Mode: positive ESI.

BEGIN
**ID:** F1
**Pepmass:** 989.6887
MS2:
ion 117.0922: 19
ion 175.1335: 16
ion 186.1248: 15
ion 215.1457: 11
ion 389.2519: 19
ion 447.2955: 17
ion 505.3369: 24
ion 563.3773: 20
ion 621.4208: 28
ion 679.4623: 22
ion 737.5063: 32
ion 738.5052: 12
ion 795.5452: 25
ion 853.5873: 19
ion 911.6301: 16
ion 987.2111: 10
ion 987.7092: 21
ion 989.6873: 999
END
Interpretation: Small ions: 117.0922 C6H13O2+. Retention time: 11.7 min.

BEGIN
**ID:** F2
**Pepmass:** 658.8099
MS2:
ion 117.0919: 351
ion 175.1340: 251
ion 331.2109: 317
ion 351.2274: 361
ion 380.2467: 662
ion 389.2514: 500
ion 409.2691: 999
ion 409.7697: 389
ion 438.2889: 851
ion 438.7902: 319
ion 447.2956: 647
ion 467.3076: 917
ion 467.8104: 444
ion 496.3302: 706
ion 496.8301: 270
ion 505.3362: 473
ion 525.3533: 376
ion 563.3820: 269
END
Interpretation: Small ions: 117.0919 C6H13O2+. Retention time: 11.6 min.

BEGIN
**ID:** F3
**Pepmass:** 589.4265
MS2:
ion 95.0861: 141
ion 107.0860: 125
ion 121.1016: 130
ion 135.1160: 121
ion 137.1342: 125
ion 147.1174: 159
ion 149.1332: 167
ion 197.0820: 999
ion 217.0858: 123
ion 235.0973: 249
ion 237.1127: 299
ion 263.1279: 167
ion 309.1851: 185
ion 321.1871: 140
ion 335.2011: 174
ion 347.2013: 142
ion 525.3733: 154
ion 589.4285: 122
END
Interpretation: Tentative composition C39H57O4+. Retention time: 10.6 min.
Annotated peaks: 589.4285 precursor | 525.3733 C37H49O2+ | 347.2013 C24H27O2+ | 335.2011 C23H27O2+ | 321.1871 C22H25O2+ | 309.1851 C21H25O2+ | 263.1279 C15H19O4+ | 237.1127 C13H17O4+ | 235.0973 C13H15O4+ | 217.0858 C13H13O3+ | 197.0820 C10H13O4+ | 149.1332 C11H17+ | 147.1174 C11H15+ | 121.1016 C9H13+ | 107.0860 C8H11+ | 95.0861 C7H11+

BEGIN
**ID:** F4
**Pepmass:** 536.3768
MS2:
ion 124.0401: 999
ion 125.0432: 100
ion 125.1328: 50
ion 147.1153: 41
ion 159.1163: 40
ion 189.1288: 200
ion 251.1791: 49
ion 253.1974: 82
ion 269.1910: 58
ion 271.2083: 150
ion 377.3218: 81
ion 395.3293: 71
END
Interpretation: Small ions: 125.1328 C9H17+, 124.0401 C6H6NO2+. Retention time: 9.9 min.

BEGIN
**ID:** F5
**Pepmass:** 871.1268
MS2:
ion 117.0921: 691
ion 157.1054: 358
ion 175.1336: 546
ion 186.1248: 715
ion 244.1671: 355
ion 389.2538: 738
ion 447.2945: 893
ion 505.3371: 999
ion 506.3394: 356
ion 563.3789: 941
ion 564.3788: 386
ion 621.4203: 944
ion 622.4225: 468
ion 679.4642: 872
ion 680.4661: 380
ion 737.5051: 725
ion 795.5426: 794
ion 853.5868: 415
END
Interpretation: Small ions: 117.0921 C6H13O2+. Retention time: 10.7 min.

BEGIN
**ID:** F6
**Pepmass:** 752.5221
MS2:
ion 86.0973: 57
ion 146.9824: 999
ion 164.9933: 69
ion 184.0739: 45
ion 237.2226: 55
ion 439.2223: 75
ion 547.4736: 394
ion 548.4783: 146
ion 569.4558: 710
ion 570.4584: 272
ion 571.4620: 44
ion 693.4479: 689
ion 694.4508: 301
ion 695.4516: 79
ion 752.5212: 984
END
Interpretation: Ion C40H76NNaO8P+, likely [M+Na]+ of C40H76NO8P; structure open. Likely class: Glycerophospholipids. Retention time: 11.5 min.
Annotated peaks: 752.5212 precursor | 693.4479 C37H67NaO8P+ | 439.2223 C21H37NaO6P+ | 237.2226 C16H29O+ | 164.9933 C2H7NaO5P+ | 146.9824 C2H5NaO4P+ | 86.0973 C5H12N+

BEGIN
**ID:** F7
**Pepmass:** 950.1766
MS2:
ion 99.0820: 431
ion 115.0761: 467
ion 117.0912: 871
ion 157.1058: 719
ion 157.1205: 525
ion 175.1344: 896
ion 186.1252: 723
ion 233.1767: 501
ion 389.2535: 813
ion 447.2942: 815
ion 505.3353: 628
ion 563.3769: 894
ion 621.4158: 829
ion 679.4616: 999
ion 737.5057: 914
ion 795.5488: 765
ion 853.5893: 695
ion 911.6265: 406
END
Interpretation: Small ions: 115.0761 C6H11O2+. Retention time: 11.5 min.

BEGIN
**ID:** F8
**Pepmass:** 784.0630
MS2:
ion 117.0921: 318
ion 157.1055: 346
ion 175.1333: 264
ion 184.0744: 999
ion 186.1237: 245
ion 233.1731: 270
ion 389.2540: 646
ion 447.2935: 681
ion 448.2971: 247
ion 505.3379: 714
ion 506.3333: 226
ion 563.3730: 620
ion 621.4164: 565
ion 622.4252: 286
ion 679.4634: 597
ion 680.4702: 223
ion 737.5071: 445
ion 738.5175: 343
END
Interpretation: Small ions: 117.0921 C6H13O2+. Retention time: 10.1 min.

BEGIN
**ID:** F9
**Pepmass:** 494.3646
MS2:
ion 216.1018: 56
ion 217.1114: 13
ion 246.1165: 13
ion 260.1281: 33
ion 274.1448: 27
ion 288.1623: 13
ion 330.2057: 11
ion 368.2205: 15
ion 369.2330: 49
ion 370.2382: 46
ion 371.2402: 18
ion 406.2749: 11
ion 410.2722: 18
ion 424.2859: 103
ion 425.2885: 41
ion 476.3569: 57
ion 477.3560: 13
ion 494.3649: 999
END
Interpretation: Tentative composition C32H48NO3+. Retention time: 10.0 min.
Annotated peaks: 494.3649 precursor | 424.2859 C27H38NO3+ | 410.2722 C26H36NO3+ | 406.2749 C27H36NO2+ | 370.2382 C23H32NO3+ | 369.2330 C23H31NO3+• | 274.1448 C16H20NO3+ | 260.1281 C15H18NO3+ | 217.1114 C13H15NO2+• | 216.1018 C13H14NO2+

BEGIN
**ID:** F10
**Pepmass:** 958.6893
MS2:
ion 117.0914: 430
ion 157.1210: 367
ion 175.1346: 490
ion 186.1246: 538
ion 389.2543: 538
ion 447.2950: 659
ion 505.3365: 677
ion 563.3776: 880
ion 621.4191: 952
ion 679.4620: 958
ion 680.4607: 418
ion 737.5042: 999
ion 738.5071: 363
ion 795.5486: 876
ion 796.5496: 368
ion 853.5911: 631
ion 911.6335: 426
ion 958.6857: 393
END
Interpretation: Unassigned. Retention time: 11.4 min.

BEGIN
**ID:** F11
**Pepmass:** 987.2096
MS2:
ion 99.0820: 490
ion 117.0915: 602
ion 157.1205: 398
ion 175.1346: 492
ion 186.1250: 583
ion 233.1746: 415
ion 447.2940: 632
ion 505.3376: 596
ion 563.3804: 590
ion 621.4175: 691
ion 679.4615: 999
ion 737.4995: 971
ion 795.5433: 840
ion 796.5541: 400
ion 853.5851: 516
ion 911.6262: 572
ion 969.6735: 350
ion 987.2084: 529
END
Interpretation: Small ions: 117.0915 C6H13O2+. Retention time: 11.7 min.

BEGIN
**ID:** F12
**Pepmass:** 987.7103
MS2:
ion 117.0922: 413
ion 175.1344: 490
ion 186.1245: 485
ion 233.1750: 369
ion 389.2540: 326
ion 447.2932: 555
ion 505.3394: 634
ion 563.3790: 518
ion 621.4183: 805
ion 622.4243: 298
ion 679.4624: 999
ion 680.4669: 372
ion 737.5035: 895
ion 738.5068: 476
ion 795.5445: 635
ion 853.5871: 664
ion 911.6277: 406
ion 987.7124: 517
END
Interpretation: Small ions: 117.0922 C6H13O2+. Retention time: 11.7 min.

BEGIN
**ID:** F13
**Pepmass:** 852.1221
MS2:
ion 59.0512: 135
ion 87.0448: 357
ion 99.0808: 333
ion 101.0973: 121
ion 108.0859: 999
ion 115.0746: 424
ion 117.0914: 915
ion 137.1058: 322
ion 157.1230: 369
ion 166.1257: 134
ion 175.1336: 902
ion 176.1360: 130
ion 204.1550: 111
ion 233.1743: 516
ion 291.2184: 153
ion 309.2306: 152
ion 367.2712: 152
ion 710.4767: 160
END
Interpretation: Small ions: 157.1230 C9H17O2+, 101.0973 C6H13O+, 99.0808 C6H11O+, 87.0448 C4H7O2+. Retention time: 10.8 min.

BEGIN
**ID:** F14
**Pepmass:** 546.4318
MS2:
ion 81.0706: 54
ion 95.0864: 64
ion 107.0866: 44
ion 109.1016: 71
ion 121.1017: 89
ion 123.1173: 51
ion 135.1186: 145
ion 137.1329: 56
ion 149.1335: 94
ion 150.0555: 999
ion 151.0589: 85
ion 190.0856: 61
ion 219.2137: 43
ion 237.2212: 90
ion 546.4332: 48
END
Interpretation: Tentatively CC(C)=CCCC(C)=CCCC(C)=CCCC(C)=CCCC(C)=CCCC(C)=CCc1cc(C(=O)O)ccc1N (C37H55NO2, [M+H]+). Retention time: 10.4 min.
Annotated peaks: 546.4332 precursor | 237.2212 C16H29O+ | 150.0555 C8H8NO2+ | 149.1335 C11H17+ | 137.1329 C10H17+ | 123.1173 C9H15+ | 121.1017 C9H13+ | 109.1016 C8H13+ | 107.0866 C8H11+ | 95.0864 C7H11+ | 81.0706 C6H9+
Structure candidates for C37H55NO2 [M+H]+, most likely first: CC(C)=CCCC(C)=CCCC(C)=CCCC(C)=CCCC(C)=CCCC(C)=CCc1cc(C(=O)O)ccc1N (0.67) | CC(C)=CCCC(C)=CCCC(C)=CCN(CC=C(C)CCC=C(C)CCC=C(C)C)c1cccc(C(=O)O)c1 (0.03) | none of these (0.30)

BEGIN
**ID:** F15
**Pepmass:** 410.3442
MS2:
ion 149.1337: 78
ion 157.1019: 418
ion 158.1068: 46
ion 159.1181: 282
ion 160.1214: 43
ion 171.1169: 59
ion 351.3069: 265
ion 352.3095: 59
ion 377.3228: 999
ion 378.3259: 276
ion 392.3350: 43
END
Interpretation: Ranked ion formulas (unconfirmed): C28H44NO+ 0.81. If C28H44NO+: main product ions: 351.3069 C26H39+, 171.1169 C13H15+, 159.1181 C12H15+, 157.1019 C12H13+, 149.1337 C11H17+. Retention time: 9.9 min.

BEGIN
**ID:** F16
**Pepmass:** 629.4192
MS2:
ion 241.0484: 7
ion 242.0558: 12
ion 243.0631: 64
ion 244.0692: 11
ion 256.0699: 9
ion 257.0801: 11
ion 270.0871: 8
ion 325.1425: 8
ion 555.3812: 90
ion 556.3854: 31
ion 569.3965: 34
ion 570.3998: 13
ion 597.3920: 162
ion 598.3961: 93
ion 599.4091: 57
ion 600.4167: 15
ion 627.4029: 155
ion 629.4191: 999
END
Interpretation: Precursor loses CH2O to 599.4091, CH4O to 597.3920, C2H4O2 to 569.3965. Retention time: 10.6 min.

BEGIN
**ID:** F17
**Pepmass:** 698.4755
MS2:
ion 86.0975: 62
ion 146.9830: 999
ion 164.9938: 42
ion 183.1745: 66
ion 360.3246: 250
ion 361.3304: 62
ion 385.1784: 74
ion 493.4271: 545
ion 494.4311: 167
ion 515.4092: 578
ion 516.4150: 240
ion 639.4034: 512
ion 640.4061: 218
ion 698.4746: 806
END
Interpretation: Ion C36H70NNaO8P+, likely [M+Na]+ of C36H70NO8P; structure open. Likely class: Glycerophospholipids. Retention time: 9.7 min.
Annotated peaks: 698.4746 precursor | 639.4034 C33H61NaO8P+ | 385.1784 C17H31NaO6P+ | 360.3246 C22H43NNaO+ | 183.1745 C12H23O+ | 164.9938 C2H7NaO5P+ | 146.9830 C2H5NaO4P+ | 86.0975 C5H12N+

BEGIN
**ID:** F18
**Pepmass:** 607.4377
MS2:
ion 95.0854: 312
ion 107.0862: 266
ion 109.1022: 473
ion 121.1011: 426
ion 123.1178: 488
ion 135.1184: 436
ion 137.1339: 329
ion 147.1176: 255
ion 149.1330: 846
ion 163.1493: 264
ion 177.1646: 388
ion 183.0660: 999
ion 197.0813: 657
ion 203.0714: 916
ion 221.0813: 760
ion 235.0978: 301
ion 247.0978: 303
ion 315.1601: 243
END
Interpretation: Ranked ion formulas (unconfirmed): C39H59O5+ 0.55. The first would be C39H58O5 as [M+H]+. If C39H59O5+: main product ions: 315.1601 C19H23O4+, 247.0978 C14H15O4+, 235.0978 C13H15O4+, 221.0813 C12H13O4+, 203.0714 C12H11O3+, 197.0813 C10H13O4+, 183.0660 C9H11O4+, 177.1646 C13H21+, 163.1493 C12H19+, 149.1330 C11H17+, 147.1176 C11H15+, 137.1339 C10H17+, 123.1178 C9H15+, 121.1011 C9H13+, 109.1022 C8H13+, 107.0862 C8H11+, 95.0854 C7H11+. Retention time: 10.6 min.

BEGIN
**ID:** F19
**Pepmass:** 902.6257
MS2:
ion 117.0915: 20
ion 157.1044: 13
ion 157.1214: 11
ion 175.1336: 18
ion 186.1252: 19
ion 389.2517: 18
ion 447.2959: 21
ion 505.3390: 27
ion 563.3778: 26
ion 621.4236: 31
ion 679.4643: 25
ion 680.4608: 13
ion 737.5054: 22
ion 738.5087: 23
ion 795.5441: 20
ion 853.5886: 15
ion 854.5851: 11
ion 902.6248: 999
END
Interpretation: Small ions: 117.0915 C6H13O2+. Retention time: 10.9 min.

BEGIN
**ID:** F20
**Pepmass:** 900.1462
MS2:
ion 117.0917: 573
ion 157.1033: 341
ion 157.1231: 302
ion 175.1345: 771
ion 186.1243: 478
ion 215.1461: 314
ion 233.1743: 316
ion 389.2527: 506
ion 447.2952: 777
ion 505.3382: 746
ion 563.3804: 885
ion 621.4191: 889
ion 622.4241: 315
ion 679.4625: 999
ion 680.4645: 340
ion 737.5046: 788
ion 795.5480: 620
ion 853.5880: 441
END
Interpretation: Small ions: 157.1231 C9H17O2+, 117.0917 C6H13O2+. Retention time: 11.0 min.

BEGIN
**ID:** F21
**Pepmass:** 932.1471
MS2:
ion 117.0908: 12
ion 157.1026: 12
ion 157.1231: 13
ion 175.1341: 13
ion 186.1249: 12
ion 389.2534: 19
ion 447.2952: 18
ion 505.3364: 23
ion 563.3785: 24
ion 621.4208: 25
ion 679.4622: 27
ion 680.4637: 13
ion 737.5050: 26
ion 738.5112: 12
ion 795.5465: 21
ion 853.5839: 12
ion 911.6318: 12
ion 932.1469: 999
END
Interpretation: Small ions: 157.1231 C9H17O2+, 157.1026 C12H13+. Retention time: 11.1 min.

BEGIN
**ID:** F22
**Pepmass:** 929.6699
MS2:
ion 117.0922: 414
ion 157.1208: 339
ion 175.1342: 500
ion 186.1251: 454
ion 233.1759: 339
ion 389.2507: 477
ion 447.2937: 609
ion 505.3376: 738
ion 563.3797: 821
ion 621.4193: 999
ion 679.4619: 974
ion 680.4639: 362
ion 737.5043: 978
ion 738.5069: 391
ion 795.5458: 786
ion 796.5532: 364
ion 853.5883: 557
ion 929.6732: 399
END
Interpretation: Small ions: 117.0922 C6H13O2+. Retention time: 11.2 min.

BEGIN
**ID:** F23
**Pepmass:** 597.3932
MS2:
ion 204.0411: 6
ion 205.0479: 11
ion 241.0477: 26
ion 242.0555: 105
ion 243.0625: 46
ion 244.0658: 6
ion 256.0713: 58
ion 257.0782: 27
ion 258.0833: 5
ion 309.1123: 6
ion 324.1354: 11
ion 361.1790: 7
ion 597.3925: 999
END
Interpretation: Ranked ion formulas (unconfirmed): C33H58O7P+ 0.46. Retention time: 10.5 min.

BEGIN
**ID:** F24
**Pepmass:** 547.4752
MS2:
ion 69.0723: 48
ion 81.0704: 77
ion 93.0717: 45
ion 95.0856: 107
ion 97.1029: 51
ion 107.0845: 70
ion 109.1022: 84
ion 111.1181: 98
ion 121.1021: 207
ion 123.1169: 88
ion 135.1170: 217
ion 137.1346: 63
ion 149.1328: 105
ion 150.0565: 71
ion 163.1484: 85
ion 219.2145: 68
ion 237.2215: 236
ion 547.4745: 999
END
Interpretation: Ion C35H63O4+, likely [M+H-H2O]+ of C35H64O5; structure open. Retention time: 10.4 min.
Annotated peaks: 547.4745 precursor | 237.2215 C16H29O+ | 163.1484 C12H19+ | 149.1328 C11H17+ | 135.1170 C10H15+ | 123.1169 C9H15+ | 121.1021 C9H13+ | 111.1181 C8H15+ | 109.1022 C8H13+ | 95.0856 C7H11+ | 81.0704 C6H9+

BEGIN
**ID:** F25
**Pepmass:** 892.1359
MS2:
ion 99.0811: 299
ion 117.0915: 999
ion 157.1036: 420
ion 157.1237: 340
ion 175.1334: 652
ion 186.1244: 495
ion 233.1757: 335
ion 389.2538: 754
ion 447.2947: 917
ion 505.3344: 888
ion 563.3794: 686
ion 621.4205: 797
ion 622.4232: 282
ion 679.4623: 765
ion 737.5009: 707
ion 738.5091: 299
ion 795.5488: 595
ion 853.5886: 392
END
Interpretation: Small ions: 157.1237 C9H17O2+, 117.0915 C6H13O2+, 99.0811 C6H11O+. Retention time: 10.9 min.

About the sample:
Source given for the study: food metagenome
Instrument: maXis
Study design: A reference collection of about 3500 food and beverage samples from the Global FoodOmics Project, analysed by untargeted LC-MS/MS to support a food-specific spectral search tool. The runs are not arranged as a controlled experiment with comparison groups.
Method: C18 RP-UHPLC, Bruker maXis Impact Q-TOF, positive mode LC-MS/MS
Extract: ethanol
Material: food and beverage
Study: Global Foodomics dataset 3500
